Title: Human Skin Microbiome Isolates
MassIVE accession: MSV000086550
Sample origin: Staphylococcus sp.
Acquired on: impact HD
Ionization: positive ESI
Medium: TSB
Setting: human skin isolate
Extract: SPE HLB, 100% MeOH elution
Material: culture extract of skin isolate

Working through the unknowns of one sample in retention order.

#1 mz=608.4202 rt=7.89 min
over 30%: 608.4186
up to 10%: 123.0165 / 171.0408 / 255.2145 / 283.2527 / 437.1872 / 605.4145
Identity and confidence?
Tentative composition C31H64NO6P2+. This scan alone may not settle the call.

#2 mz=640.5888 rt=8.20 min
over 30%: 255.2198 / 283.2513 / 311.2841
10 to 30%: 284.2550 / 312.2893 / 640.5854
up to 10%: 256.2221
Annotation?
Tentative composition C39H78NO5+. Estimated probability 0.69.

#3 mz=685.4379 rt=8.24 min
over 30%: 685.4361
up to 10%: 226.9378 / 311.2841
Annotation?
[M+Na]+ of C42H63O4P; best candidate, uncertain: Tris(2,4-di-tert-butylphenyl)phosphate, CC(C)(C)c1ccc(OP(=O)(Oc2ccc(C(C)(C)C)cc2C(C)(C)C)Oc2ccc(C(C)(C)C)cc2C(C)(C)C)c(C(C)(C)C)c1. Likely class: Organic phosphoric acids and derivatives. Another ion of the same compound would help confirm this. Estimated probability 0.61.

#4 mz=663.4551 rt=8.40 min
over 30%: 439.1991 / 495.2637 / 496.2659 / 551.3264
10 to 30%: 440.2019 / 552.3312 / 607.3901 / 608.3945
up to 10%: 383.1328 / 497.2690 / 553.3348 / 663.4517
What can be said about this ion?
The ion is C42H64O4P+.

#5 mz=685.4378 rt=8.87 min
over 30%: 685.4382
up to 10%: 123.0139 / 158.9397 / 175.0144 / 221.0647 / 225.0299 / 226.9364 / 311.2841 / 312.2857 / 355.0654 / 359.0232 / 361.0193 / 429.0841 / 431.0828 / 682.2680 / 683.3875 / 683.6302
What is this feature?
The ion is C42H63NaO4P+. Another ion of the same compound would help confirm this.

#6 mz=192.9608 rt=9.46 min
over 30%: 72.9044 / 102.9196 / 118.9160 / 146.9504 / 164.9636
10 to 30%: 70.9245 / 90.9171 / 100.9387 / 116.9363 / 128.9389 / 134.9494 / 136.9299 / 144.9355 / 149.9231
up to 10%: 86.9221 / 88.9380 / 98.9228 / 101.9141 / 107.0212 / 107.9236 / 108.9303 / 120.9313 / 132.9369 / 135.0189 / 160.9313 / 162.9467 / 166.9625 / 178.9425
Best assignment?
Likely inorganic or metal-containing ion. Estimated probability 0.80.

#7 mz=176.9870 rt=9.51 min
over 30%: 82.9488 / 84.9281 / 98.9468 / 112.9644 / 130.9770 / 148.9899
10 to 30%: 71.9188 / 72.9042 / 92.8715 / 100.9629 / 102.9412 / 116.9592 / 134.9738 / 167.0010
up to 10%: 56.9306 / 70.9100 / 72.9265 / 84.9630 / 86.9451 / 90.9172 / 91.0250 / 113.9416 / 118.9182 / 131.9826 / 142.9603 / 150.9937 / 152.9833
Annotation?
Likely inorganic or metal-containing ion. Estimated probability 0.80.

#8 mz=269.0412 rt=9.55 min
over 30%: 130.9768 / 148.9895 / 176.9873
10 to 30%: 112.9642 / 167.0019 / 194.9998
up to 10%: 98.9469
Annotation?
Likely inorganic or metal-containing ion. Estimated probability 0.80.

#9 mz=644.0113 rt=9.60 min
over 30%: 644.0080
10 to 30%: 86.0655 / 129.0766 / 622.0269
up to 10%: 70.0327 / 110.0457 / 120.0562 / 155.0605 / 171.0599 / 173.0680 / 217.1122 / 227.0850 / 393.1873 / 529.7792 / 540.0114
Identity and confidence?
Likely inorganic or metal-containing ion. This scan alone may not settle the call. Estimated probability 0.78.

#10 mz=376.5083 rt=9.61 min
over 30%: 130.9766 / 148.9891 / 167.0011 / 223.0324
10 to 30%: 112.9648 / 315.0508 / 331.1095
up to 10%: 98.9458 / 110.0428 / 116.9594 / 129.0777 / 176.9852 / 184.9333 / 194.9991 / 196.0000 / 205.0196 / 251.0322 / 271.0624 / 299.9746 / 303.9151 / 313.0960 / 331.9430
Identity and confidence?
Likely inorganic or metal-containing ion. This scan alone may not settle the call. Estimated probability 0.76.

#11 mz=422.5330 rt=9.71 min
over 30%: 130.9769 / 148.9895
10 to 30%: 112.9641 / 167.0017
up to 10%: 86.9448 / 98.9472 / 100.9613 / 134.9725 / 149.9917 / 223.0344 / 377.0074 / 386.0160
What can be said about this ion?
Likely inorganic or metal-containing ion. Estimated probability 0.80.

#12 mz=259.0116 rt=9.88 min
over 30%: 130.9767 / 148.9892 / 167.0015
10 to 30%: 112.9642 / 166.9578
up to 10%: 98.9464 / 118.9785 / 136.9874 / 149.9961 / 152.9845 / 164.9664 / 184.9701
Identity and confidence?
Likely inorganic or metal-containing ion. This scan alone may not settle the call. Estimated probability 0.74.
